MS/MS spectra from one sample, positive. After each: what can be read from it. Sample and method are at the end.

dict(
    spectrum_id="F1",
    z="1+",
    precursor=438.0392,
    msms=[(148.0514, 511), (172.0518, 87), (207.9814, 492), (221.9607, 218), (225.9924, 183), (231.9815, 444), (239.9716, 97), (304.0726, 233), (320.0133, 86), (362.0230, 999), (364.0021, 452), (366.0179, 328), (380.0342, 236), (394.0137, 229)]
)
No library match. Tentative formulas, best first: C20H12N3O7S+ (97% of fragment height). The first would be C20H11N3O7S as [M+H]+. tR 9.2 min.

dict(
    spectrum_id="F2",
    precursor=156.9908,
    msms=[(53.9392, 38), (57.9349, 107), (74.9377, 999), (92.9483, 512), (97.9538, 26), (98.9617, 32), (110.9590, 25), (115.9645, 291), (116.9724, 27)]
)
Likely inorganic or metal-containing ion. (p = 0.80). tR 11.7 min.

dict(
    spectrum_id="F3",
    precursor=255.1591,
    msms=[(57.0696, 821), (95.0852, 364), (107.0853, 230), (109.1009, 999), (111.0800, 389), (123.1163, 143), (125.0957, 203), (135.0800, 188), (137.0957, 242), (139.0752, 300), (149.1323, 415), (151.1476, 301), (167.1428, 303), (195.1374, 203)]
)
Likely formula C14H22O4 ([M+H]+, ion C14H23O4+). (p = 0.85). tR 8.8 min.
Annotated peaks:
195.1374 C12H19O2+
167.1428 C11H19O+
151.1476 C11H19+
149.1323 C11H17+
139.0752 C8H11O2+
137.0957 C9H13O+
135.0800 C9H11O+
125.0957 C8H13O+
123.1163 C9H15+
111.0800 C7H11O+
109.1009 C8H13+
107.0853 C8H11+
95.0852 C7H11+
57.0696 C4H9+

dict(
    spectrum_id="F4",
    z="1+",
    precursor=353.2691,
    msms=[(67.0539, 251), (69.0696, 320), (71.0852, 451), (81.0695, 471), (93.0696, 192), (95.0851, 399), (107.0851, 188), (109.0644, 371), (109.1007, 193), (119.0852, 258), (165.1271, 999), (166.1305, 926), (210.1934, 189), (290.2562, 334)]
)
Best ion formula, uncertain: C21H37O4+. (p = 0.80). tR 12.5 min.
Annotated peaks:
165.1271 C11H17O+
119.0852 C9H11+
109.1007 C8H13+
109.0644 C7H9O+
107.0851 C8H11+
95.0851 C7H11+
93.0696 C7H9+
81.0695 C6H9+
71.0852 C5H11+
69.0696 C5H9+
67.0539 C5H7+

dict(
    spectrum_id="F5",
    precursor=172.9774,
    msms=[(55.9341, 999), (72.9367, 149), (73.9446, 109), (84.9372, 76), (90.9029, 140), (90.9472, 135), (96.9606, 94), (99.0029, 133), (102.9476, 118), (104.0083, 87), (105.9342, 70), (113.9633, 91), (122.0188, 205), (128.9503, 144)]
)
Likely inorganic or metal-containing ion. (p = 0.80). tR 12.8 min.

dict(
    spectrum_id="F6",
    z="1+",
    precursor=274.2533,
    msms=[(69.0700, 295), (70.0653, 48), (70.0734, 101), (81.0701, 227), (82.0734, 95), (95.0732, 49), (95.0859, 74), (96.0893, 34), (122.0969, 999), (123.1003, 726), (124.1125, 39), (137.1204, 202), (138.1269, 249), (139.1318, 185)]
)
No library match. Formula: undetermined. Fragments with one fitting formula: 138.1269 C9H16N+, 95.0859 C7H11+, 81.0701 C6H9+, 69.0700 C5H9+. tR 9.3 min.

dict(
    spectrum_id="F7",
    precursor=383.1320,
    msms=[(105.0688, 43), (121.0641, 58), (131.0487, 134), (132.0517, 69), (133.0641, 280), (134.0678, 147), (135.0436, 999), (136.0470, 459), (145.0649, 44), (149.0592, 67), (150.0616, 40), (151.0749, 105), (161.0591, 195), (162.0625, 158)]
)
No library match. Formula: undetermined. tR 8.6 min.

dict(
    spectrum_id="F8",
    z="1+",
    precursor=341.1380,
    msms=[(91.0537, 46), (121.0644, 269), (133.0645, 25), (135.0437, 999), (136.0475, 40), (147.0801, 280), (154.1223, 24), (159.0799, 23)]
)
Likely formula C20H20O5 ([M+H]+, ion C20H21O5+). (p = 0.88). tR 10.4 min.
Annotated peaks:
147.0801 C10H11O+
135.0437 C8H7O2+
121.0644 C8H9O+
91.0537 C7H7+

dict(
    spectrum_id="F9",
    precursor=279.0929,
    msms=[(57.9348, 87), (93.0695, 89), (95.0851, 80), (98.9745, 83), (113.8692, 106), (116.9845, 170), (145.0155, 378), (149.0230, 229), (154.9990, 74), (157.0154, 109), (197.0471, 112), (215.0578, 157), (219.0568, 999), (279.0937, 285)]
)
Best ion formula, uncertain: C18H16OP+. This spectrum alone may not be enough to confirm it. Much of the strong signal is not assigned to this ion. tR 9.8 min.

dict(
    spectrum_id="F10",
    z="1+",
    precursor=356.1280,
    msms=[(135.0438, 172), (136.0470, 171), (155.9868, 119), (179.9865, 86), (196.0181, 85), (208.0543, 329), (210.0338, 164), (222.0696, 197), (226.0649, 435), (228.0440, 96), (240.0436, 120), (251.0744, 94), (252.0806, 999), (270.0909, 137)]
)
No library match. Tentative formulas, best first: C15H22N3O5S+ (96% of fragment height). tR 8.3 min.

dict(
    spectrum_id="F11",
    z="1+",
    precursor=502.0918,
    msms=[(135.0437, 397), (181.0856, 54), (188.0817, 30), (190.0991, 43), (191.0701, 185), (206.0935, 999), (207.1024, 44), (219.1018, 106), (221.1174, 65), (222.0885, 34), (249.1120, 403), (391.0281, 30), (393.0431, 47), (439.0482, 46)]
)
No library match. Tentative formulas, best first: C22H20N3O9S+ (95% of fragment height). tR 8.8 min.

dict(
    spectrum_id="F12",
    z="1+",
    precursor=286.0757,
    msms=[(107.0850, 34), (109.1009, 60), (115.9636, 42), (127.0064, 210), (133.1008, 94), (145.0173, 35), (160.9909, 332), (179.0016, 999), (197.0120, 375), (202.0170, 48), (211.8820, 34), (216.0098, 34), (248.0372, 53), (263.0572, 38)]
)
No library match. Formula: undetermined. Fragments with one fitting formula: 133.1008 C10H13+, 109.1009 C8H13+. tR 7.8 min.

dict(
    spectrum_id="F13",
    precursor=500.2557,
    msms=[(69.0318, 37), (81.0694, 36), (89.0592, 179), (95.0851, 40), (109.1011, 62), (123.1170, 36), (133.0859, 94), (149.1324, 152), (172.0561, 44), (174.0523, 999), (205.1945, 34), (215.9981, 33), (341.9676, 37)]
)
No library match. Formula: undetermined. Fragments with one fitting formula: 149.1324 C11H17+, 133.0859 C6H13O3+, 109.1011 C8H13+, 89.0592 C4H9O2+. tR 10.2 min.

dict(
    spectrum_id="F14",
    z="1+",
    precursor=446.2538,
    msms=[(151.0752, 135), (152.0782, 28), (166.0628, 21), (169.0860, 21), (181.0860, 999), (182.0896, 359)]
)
Best ion formula, uncertain: C25H36NO6+. (p = 0.60). tR 8.0 min.
Annotated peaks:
181.0860 C10H13O3+
151.0752 C9H11O2+

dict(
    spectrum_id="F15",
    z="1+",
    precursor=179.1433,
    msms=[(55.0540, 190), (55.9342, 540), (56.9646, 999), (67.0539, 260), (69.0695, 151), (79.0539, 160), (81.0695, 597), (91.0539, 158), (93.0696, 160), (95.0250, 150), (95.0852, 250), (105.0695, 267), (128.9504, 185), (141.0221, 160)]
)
Best ion formula, uncertain: C12H19O+. Much of the strong signal is not assigned to this ion. tR 10.1 min.

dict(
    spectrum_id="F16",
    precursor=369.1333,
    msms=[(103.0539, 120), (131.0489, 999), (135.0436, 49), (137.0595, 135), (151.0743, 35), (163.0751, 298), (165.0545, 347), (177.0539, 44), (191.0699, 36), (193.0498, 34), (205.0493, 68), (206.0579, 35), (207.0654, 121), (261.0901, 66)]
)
Best ion formula, uncertain: C21H21O6+. (p = 0.80). tR 8.6 min.
Annotated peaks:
261.0901 C18H13O2+
207.0654 C11H11O4+
205.0493 C11H9O4+
177.0539 C10H9O3+
165.0545 C9H9O3+
163.0751 C10H11O2+
137.0595 C8H9O2+
135.0436 C8H7O2+
131.0489 C9H7O+
103.0539 C8H7+

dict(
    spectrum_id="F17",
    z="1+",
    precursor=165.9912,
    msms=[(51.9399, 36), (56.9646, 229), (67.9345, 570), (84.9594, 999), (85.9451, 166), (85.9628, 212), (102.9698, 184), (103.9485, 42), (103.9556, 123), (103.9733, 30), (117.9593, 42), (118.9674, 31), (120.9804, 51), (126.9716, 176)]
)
Likely inorganic or metal-containing ion. (p = 0.80). tR 11.1 min.

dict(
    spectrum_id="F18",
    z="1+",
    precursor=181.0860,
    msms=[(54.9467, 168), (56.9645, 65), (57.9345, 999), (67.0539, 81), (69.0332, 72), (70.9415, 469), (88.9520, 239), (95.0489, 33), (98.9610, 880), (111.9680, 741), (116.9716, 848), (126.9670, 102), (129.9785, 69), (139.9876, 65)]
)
Best ion formula, uncertain: C10H13O3+. May be an in-source fragment. Much of the strong signal is not assigned to this ion. tR 9.5 min.

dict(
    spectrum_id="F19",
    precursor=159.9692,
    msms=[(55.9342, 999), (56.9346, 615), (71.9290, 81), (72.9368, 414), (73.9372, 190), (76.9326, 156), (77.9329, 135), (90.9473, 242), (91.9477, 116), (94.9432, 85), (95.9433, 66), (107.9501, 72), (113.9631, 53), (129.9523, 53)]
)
Likely inorganic or metal-containing ion. (p = 0.65). tR 8.2 min.

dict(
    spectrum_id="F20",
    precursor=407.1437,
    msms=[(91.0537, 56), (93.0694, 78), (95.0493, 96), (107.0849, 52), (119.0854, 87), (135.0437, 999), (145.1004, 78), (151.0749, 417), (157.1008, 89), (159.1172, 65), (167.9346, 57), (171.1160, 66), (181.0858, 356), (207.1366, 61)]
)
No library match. Formula: undetermined. Fragments with one fitting formula: 171.1160 C13H15+, 157.1008 C12H13+, 145.1004 C11H13+, 119.0854 C9H11+, 107.0849 C8H11+, 95.0493 C6H7O+, 93.0694 C7H9+, 91.0537 C7H7+. tR 8.8 min.

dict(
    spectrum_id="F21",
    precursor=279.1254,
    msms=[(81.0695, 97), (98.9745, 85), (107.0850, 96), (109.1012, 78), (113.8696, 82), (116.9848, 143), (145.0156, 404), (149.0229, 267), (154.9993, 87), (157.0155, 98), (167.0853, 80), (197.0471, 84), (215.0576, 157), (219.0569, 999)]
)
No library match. Tentative formulas, best first: C15H20ClN2O+ (72% of fragment height). Fragments with one fitting formula: 109.1012 C8H13+, 107.0850 C8H11+, 81.0695 C6H9+. tR 9.8 min.

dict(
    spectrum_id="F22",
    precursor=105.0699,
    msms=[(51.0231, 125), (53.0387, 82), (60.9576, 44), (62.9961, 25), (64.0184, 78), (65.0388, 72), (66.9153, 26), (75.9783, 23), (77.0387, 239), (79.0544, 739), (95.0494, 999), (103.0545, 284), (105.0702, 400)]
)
The ion is C8H9+. tR 10.0 min.

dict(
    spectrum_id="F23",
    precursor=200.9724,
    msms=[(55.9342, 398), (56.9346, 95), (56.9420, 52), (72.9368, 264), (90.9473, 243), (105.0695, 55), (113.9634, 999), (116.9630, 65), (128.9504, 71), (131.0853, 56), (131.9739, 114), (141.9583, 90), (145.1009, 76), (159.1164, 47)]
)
Likely inorganic or metal-containing ion. (p = 0.80). tR 10.4 min.

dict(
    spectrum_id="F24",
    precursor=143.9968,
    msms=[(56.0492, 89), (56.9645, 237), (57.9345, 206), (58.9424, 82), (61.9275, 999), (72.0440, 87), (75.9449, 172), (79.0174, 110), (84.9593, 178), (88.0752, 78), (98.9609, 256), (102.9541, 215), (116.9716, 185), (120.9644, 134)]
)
Likely inorganic or metal-containing ion. (p = 0.80). tR 10.9 min.

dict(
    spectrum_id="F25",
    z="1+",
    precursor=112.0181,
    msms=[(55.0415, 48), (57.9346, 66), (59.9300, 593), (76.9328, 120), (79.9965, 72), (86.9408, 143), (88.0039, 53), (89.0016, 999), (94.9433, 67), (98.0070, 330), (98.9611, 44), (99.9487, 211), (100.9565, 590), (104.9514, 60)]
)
Likely inorganic or metal-containing ion. (p = 0.80). tR 11.6 min.

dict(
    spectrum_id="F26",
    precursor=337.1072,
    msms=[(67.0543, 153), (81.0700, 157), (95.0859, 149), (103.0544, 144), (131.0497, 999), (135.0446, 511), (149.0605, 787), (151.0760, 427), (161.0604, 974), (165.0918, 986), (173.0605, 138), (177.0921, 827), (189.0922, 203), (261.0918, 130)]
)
Best ion formula, uncertain: C20H17O5+. This ion alone may not settle the call. tR 11.4 min.

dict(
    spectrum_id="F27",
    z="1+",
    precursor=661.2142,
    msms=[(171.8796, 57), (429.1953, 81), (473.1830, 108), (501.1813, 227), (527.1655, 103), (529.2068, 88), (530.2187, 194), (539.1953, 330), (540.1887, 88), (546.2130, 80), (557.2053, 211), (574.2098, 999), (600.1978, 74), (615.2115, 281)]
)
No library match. Tentative formulas, best first: C36H34N2NaO9+ (87% of fragment height). tR 10.9 min.

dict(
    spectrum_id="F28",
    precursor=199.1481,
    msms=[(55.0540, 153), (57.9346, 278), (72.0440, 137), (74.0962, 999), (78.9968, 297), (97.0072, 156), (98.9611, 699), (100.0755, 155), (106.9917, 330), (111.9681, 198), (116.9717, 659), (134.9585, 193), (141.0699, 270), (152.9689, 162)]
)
Best ion formula, uncertain: C15H19+. This ion alone may not settle the call. Much of the strong signal is not assigned to this ion. tR 9.2 min.

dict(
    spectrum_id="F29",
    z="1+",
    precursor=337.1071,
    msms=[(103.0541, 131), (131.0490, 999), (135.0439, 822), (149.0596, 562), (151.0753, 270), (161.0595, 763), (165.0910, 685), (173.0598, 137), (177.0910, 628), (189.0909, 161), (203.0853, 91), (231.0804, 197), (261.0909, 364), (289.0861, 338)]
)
Tentatively Hinokinin, O=C1OCC(Cc2ccc3c(c2)OCO3)C1Cc1ccc2c(c1)OCO2 or a related isomer (C20H18O6, [M+H-H2O]+). Likely class: Furanoid lignans. (p = 0.53). tR 9.3 min.
Chance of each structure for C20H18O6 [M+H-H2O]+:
Hinokinin, O=C1OCC(Cc2ccc3c(c2)OCO3)C1Cc1ccc2c(c1)OCO2: 0.39
Sesamin, c1cc2c(cc1C1OCC3C(c4ccc5c(c4)OCO5)OCC13)OCO2: 0.06
not listed: 0.55
Annotated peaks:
289.0861 C19H13O3+
261.0909 C18H13O2+
231.0804 C17H11O+
203.0853 C16H11+
189.0909 C12H13O2+
173.0598 C11H9O2+
161.0595 C10H9O2+
151.0753 C9H11O2+
149.0596 C9H9O2+
135.0439 C8H7O2+
131.0490 C9H7O+
103.0541 C8H7+

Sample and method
Organism or sample type: Piper nigrum
Sample: method: Orbitrap ID-X, LC-MS/MS
Project: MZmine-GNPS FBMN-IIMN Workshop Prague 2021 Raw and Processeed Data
